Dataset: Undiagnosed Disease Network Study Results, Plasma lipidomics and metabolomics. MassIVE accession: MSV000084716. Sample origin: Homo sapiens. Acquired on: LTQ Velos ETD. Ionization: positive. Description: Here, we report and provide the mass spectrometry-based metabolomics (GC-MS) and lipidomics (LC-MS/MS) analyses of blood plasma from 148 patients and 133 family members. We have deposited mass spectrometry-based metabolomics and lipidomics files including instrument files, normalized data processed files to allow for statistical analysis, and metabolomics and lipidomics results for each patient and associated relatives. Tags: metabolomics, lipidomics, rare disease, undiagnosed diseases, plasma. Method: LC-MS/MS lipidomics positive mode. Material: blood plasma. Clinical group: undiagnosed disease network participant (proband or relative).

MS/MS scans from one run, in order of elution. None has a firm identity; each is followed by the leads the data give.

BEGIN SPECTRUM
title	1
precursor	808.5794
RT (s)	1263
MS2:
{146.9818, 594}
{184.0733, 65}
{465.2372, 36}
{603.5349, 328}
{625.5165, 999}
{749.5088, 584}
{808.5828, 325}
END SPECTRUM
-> Best ion formula, uncertain: C44H84NNaO8P+. Likely class: Glycerophospholipids.
Annotated peaks: 808.5828: C44H84NNaO8P+ precursor | 749.5088: C41H75NaO8P+ (loss of C3H9N) | 603.5349: C39H71O4+ | 146.9818: C2H5NaO4P+

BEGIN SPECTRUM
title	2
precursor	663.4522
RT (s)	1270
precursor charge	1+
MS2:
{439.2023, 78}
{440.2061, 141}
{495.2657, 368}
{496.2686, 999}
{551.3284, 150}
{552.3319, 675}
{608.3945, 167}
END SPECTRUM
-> [M+H]+ of C42H63O4P, probably Tris(2,4-di-tert-butylphenyl)phosphate, CC(C)(C)c1ccc(OP(=O)(Oc2ccc(C(C)(C)C)cc2C(C)(C)C)Oc2ccc(C(C)(C)C)cc2C(C)(C)C)c(C(C)(C)C)c1.

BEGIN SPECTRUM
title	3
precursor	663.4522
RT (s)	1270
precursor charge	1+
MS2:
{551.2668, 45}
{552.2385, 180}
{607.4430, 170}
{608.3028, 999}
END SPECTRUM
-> Ion formula C42H64O4P+; adduct and structure open. This scan alone may not settle the call. Some main peaks are unassigned, so the spectrum may be mixed.

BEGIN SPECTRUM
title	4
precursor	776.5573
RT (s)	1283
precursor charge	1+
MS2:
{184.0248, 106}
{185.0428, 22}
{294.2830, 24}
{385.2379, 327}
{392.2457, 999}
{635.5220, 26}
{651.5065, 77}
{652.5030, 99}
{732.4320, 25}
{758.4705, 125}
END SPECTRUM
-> Best ion formula, uncertain: C45H79NO7P+. This scan alone may not settle the call.
Annotated peaks: 392.2457: C23H37O3P+• | 385.2379: C24H33O4+

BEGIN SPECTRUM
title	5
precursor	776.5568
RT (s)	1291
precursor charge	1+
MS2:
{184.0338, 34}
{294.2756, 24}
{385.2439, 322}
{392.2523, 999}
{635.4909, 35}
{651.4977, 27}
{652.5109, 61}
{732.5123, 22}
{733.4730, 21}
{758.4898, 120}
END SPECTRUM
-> Ion formula C45H79NO7P+; adduct and structure open. This scan alone may not settle the call.

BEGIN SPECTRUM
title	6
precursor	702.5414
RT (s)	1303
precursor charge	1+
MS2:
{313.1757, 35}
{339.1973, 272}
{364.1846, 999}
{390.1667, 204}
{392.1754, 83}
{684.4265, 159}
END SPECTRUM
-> Ion formula C39H77NO7P+; adduct and structure open. This scan alone may not settle the call.

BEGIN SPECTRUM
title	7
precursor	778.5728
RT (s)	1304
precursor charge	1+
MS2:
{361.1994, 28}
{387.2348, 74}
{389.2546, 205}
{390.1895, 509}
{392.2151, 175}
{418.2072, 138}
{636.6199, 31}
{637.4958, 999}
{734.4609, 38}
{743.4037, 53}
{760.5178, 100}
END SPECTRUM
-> Probably PE 40:4, C45H82NO8P, as [M+H-H2O]+.
Annotated peaks: 637.4958: C38H70O5P+ (loss of C7H11NO2) | 389.2546: C23H35NO4+•

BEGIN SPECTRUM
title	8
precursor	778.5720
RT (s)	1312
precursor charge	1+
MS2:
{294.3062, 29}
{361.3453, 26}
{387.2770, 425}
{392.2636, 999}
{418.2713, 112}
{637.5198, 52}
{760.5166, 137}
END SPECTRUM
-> Ion formula C45H81NO7P+; adduct and structure open. This scan alone may not settle the call.

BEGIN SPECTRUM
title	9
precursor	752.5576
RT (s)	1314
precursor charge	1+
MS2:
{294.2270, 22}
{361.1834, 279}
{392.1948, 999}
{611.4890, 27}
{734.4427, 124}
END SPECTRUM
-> Ranked ion formulas (unconfirmed): C43H79NO7P+ (score 0.59, explains 81%). If right, neutral C43H78NO7P, [M+H]+. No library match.

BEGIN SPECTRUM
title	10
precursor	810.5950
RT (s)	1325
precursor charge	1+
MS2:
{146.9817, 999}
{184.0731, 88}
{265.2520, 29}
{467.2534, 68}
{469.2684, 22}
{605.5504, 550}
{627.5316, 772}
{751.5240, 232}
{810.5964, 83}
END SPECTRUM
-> Best ion formula, uncertain: C44H86NNaO8P+. This scan alone may not settle the call.
Annotated peaks: 810.5964: C44H86NNaO8P+ precursor | 751.5240: C41H77NaO8P+ (loss of C3H9N) | 605.5504: C39H73O4+ | 467.2534: C23H41NaO6P+ | 146.9817: C2H5NaO4P+

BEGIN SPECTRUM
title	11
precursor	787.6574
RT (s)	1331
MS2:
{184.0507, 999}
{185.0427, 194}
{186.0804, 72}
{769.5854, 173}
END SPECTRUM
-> Best ion formula, uncertain: C45H90N2O6P+. The selected precursor is its M+2 isotope peak.

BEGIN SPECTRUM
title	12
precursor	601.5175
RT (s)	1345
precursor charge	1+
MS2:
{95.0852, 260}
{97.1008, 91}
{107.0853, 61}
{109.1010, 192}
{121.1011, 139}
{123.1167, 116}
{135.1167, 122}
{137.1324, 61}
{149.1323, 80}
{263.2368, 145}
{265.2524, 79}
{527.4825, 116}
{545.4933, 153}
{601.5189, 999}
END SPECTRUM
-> Best ion formula, uncertain: C39H69O4+.
Annotated peaks: 601.5189: C39H69O4+ precursor | 545.4933: C36H65O3+ (loss of C3H4O) | 527.4825: C36H63O2+ (loss of C3H6O2) | 265.2524: C18H33O+ | 263.2368: C18H31O+ | 149.1323: C11H17+ | 137.1324: C10H17+ | 135.1167: C10H15+ | 123.1167: C9H15+ | 121.1011: C9H13+ | 109.1010: C8H13+ | 107.0853: C8H11+ | 97.1008: C7H13+ | 95.0852: C7H11+

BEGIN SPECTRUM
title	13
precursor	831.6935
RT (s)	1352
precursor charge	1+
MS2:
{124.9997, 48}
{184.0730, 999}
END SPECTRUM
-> C47H96N2O7P+; most likely C47H95N2O7P as [M+H]+. No structure assigned.
Annotated peaks: 184.0730: C5H15NO4P+ | 124.9997: C2H6O4P+

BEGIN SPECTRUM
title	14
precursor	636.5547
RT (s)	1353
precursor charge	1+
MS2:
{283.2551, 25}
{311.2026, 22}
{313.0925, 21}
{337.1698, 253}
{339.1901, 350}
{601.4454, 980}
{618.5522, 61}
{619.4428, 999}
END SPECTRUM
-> Best ion formula, uncertain: C39H74NO5+. This scan alone may not settle the call. Some main peaks are unassigned, so the spectrum may be mixed.

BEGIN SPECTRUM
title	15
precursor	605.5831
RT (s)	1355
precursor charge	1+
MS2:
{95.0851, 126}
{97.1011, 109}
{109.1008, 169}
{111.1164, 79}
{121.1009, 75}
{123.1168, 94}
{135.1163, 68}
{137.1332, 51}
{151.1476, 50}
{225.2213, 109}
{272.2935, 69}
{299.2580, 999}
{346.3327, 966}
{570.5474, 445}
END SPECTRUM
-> Neutral losses: H2O + NH3 to 570.5474. By mass alone: 151.1476 C11H19+, 135.1163 C10H15+, 123.1168 C9H15+, 121.1009 C9H13+, 111.1164 C8H15+, 109.1008 C8H13+, 97.1011 C7H13+, 95.0851 C7H11+. No confident formula. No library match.

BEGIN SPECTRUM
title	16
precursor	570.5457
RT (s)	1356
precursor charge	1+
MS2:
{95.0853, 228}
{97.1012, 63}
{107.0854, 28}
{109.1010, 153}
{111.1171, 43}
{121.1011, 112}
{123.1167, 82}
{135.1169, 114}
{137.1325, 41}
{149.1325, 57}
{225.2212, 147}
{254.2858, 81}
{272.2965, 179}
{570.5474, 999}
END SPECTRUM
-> Best ion formula, uncertain: C35H72NO4+. This scan alone may not settle the call.
Annotated peaks: 570.5474: C35H72NO4+ precursor | 225.2212: C15H29O+ | 149.1325: C11H17+ | 137.1325: C10H17+ | 135.1169: C10H15+ | 123.1167: C9H15+ | 121.1011: C9H13+ | 111.1171: C8H15+ | 109.1010: C8H13+ | 107.0854: C8H11+ | 97.1012: C7H13+ | 95.0853: C7H11+

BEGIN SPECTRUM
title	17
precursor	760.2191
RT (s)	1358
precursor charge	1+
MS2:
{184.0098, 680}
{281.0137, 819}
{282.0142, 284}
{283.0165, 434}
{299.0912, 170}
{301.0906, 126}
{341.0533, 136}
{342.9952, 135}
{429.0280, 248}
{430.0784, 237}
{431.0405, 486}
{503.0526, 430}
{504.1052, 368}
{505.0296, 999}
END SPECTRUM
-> Reads as siloxane background ion. This scan alone may not settle the call.

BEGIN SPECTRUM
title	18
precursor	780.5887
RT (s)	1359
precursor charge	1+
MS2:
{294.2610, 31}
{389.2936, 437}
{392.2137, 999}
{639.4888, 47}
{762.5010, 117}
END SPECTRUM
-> Best ion formula, uncertain: C45H83NO7P+. Likely class: Glycerophospholipids.

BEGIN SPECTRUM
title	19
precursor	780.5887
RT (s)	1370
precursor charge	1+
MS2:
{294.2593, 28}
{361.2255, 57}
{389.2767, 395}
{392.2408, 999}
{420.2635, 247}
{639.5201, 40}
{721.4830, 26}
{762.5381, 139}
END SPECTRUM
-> Best ion formula, uncertain: C45H83NO7P+. This scan alone may not settle the call.

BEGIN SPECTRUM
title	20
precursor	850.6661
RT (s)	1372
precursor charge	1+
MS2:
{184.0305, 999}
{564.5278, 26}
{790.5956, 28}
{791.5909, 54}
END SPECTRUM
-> Probably PC O-42:5, C50H92NO7P, as [M+H]+. This scan alone may not settle the call.

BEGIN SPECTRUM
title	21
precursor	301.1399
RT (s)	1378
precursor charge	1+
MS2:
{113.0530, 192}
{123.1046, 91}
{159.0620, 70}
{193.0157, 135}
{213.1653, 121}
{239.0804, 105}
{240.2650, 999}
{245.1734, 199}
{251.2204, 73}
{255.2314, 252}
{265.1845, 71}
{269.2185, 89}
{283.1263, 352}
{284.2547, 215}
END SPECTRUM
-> Best ion formula, uncertain: C16H22NaO4+. This scan alone may not settle the call.

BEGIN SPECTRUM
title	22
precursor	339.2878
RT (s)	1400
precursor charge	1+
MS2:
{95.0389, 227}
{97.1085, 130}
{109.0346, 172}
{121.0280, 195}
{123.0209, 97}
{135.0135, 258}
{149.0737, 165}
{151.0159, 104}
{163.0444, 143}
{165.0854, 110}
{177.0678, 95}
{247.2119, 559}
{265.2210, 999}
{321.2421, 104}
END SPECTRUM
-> Ion formula C21H39O3+; adduct and structure open. This scan alone may not settle the call. Some main peaks are unassigned, so the spectrum may be mixed.

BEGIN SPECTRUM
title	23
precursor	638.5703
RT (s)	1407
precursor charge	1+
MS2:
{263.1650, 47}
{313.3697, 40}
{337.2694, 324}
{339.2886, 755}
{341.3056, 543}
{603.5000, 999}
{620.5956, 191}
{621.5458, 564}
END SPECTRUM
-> Ion formula C39H76NO5+; adduct and structure open. Likely class: Glycerolipids.
Annotated peaks: 621.5458: C39H73O5+ (loss of NH3) | 341.3056: C21H41O3+ | 339.2886: C21H39O3+

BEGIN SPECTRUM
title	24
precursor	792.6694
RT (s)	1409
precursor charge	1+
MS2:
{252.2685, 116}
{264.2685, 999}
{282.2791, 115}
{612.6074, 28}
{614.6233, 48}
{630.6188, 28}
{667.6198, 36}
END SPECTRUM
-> Probably HexCer 42:2;O2, C48H91NO8, as [M+H-H2O]+.
Annotated peaks: 614.6233: C42H80NO+ (loss of C6H10O6) | 282.2791: C18H36NO+ | 264.2685: C18H34N+ | 252.2685: C17H34N+

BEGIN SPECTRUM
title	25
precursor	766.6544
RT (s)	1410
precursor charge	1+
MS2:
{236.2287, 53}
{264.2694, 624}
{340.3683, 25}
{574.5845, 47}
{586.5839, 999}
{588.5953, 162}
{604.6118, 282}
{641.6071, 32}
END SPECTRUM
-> Ion formula C46H88NO7+; adduct and structure open. This scan alone may not settle the call.

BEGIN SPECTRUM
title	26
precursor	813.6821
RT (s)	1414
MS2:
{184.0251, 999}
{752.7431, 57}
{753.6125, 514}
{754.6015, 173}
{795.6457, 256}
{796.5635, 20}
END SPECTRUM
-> Probably SM 42:2;O2, C47H93N2O6P, as [M+H]+. This scan alone may not settle the call.
Annotated peaks: 753.6125: C45H86O6P+ (loss of C2H8N2)

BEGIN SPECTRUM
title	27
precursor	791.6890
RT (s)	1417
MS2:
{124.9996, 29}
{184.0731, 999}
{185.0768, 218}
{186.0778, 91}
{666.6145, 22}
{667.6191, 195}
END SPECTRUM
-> Probably SM 40:0;O2, C45H93N2O6P, as [M+H]+. The selected precursor is its M+2 isotope peak.

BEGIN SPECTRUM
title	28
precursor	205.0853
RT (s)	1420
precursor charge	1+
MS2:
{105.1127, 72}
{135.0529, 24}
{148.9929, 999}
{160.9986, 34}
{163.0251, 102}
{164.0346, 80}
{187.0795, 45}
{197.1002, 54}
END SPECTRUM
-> Best ion formula, uncertain: C12H13O3+. This scan alone may not settle the call. Some main peaks are unassigned, so the spectrum may be mixed.

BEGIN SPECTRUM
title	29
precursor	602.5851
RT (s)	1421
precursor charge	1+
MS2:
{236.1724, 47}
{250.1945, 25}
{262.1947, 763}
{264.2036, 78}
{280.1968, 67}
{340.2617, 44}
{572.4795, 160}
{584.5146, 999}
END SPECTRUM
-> Ion formula C40H76NO2+; adduct and structure open. This scan alone may not settle the call. Some main peaks are unassigned, so the spectrum may be mixed.
